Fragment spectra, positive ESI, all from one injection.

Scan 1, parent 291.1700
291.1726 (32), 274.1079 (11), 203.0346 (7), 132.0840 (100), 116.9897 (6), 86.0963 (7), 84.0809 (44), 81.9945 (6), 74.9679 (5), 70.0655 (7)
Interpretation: Low-mass fragments fit 86.0963 C5H12N+, 84.0809 C5H10N+, 70.0655 C4H8N+. Possible markers: 84.0809 (lysine or pipecolate immonium). No formula scored well. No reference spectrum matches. Eluted at 136 s.

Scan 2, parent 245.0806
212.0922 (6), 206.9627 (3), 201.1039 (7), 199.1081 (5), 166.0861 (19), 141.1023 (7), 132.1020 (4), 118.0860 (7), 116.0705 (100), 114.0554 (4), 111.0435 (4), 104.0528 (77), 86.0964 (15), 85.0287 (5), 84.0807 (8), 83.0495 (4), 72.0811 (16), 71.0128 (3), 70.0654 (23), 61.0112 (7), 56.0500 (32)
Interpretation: Low-mass fragments fit 141.1023 C7H13N2O+, 118.0860 C5H12NO2+, 116.0705 C5H10NO2+, 86.0964 C5H12N+, 84.0807 C5H10N+, 72.0811 C4H10N+, 70.0654 C4H8N+, 56.0500 C3H6N+. Possible markers: 70.0654 (proline immonium). No formula scored well. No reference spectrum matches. Eluted at 35 s.

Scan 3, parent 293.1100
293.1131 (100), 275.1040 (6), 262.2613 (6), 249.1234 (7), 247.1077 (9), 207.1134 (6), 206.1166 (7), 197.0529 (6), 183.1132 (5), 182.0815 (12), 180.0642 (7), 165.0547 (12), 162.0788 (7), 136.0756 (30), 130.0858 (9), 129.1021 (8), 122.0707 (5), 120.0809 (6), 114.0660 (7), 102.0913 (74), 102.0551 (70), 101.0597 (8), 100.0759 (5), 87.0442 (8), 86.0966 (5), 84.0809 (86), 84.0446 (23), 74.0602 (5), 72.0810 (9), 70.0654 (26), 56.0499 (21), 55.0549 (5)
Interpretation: Low-mass fragments fit 136.0756 C8H10NO+, 129.1021 C6H13N2O+, 122.0707 C6H8N3+, 120.0809 C8H10N+, 114.0660 C4H8N3O+, 102.0913 C5H12NO+, 102.0551 C4H8NO2+, 101.0597 C5H9O2+, 100.0759 C5H10NO+, 87.0442 C4H7O2+, 86.0966 C5H12N+, 84.0809 C5H10N+, 84.0446 C4H6NO+, 74.0602 C3H8NO+, 72.0810 C4H10N+, 70.0654 C4H8N+, 56.0499 C3H6N+, 55.0549 C4H7+. Possible markers: 136.0756 (tyrosine immonium), 84.0809 (lysine or pipecolate immonium), 84.0446 (glutamate or glutamine fragment). Tentative formulas, best first: C9H17N4O7+ (79% of fragment height). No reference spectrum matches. Eluted at 30 s.

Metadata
Sample origin: Mus musculus
Mass spectrometer: Q Exactive
Preparation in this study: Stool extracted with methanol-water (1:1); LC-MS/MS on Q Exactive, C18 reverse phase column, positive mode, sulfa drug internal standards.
Strain: C57BL/6N
Extract: methanol-water (1:1)
Method: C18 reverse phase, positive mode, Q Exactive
Time: necropsy
Material: stool
Treatment: MV
Sleep: sleep deprivation
Latitude and longitude as deposited: 42.06 N, 87.67 W
Data set: ONR Primary - Stool
